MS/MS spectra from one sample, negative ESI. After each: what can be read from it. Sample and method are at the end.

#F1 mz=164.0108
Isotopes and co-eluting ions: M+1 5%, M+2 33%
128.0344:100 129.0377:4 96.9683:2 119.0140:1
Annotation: Tentative composition C5H7ClNO3-. Estimated probability 0.81. RT = 1.9 min Energy setting: 30.
Structure candidates for C5H7NO3 [M+Cl]-, most likely first: Pyroglutamic acid, O=C1CCC(C(=O)O)N1 (0.13); not listed (0.87)
Annotated peaks: 128.0344 = C5H6NO3- (loss of HCl)

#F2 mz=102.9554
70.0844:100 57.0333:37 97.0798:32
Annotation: Reads as inorganic or metal-containing ion. A better scan would help confirm this. Estimated probability 0.78. RT = 1.9 min Energy setting: 30.

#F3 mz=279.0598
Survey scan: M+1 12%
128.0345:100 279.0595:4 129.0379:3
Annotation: Composition C10H12N2NaO6-; not identified further. This ion alone may not settle the call. Estimated probability 0.97. RT = 1.9 min Energy setting: 30.
Annotated peaks: 128.0345 = C5H6NO3-; 279.0595 = precursor

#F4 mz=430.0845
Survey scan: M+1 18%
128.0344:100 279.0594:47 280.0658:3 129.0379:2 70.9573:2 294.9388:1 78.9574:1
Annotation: Tentative formulas, best first: C21H15F3N3O2S- 0.64. If right, neutral C21H16F3N3O2S, [M-H]-. RT = 1.9 min Energy setting: 30.

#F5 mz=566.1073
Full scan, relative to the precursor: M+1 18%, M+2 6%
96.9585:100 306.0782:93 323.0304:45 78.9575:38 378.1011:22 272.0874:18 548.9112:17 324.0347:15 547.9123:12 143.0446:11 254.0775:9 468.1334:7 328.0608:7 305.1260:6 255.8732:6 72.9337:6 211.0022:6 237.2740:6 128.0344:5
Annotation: No annotation. RT = 1.9 min Energy setting: 30.

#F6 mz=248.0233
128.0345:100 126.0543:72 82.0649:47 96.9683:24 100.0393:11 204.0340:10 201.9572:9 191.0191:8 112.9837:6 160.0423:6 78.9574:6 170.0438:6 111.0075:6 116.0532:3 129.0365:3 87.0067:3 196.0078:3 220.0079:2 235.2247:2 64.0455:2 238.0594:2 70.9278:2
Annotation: Tentative composition C8H10NO6S-. Estimated probability 0.63. RT = 1.9 min Energy setting: 30.
Annotated peaks: 82.0649 = C5H8N-; 100.0393 = C4H6NO2-; 111.0075 = C5H3O3-; 126.0543 = C6H8NO2-; 128.0345 = C5H6NO3-; 160.0423 = C6H10NO2S- (loss of C2O4); 170.0438 = C7H8NO4- (loss of CH2O2S)

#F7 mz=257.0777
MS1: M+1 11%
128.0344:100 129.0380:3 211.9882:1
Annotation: Composition C10H13N2O6-; not identified further. Estimated probability 0.99. RT = 1.9 min Energy setting: 30.
Annotated peaks: 128.0344 = C5H6NO3-

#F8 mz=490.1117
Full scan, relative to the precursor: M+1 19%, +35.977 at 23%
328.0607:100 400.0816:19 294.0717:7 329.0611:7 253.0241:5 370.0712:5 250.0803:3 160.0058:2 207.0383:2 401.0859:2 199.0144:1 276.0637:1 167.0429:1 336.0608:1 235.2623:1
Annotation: Likely formula C16H27N3O11S ([M+Na-2H]-, ion C16H25N3NaO11S-). Likely class: Carboxylic acids and derivatives. This ion alone may not settle the call. Estimated probability 0.80. RT = 1.8 min Energy setting: 30.
Annotated peaks: 370.0712 = C13H17NNaO10-; 400.0816 = C14H19NNaO11- (loss of C2H6N2S)

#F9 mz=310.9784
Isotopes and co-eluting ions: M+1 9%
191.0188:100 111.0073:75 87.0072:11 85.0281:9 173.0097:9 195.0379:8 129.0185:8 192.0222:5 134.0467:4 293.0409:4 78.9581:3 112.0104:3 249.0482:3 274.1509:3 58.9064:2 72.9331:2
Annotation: Tentative formulas, best first: C10H8BrN4O3- 0.42. RT = 1.8 min Energy setting: 30.

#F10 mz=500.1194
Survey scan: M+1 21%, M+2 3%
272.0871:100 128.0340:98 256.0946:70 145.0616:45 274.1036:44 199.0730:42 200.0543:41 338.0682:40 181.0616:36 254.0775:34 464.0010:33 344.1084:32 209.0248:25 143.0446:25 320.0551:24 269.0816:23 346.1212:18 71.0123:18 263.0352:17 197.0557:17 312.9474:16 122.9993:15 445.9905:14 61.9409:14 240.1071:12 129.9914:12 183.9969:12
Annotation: Not annotated. RT = 1.9 min Energy setting: 30.

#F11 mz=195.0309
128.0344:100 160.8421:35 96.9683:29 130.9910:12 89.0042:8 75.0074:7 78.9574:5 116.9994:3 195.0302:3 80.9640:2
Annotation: No confident match or formula. RT = 1.9 min Energy setting: 30.

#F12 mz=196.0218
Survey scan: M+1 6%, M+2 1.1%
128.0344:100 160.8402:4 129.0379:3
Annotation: Reads as inorganic or metal-containing ion. A better scan would help confirm this. Estimated probability 0.76. RT = 1.9 min Energy setting: 30.

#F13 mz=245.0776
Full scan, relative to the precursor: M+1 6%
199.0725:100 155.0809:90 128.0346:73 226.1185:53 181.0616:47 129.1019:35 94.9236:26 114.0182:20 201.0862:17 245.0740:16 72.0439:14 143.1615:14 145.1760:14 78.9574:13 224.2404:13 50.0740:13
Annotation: Tentative composition C9H13N2O6-. RT = 1.9 min Energy setting: 30.

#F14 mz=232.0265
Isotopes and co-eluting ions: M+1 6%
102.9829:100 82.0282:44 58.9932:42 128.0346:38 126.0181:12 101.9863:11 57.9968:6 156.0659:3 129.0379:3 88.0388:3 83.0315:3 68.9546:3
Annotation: Neutral losses: C5H7NO3 to 102.9829. RT = 1.9 min Energy setting: 30.

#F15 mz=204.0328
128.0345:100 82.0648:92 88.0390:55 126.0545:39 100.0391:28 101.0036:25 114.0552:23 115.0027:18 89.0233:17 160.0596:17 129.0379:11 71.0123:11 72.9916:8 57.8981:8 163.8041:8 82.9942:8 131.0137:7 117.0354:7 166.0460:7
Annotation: Unassigned. RT = 1.9 min Energy setting: 30.

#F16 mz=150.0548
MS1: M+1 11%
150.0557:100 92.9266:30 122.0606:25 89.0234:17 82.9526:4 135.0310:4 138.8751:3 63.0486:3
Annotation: Not annotated. RT = 1.9 min Energy setting: 30.

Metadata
Organism: Homo sapiens
Acquired on: Agilent 6545 QTOF
Extract: 80% methanol
Material: breast cancer cells
Genotype: control (empty vector)
Strain: MDA-MB-231
This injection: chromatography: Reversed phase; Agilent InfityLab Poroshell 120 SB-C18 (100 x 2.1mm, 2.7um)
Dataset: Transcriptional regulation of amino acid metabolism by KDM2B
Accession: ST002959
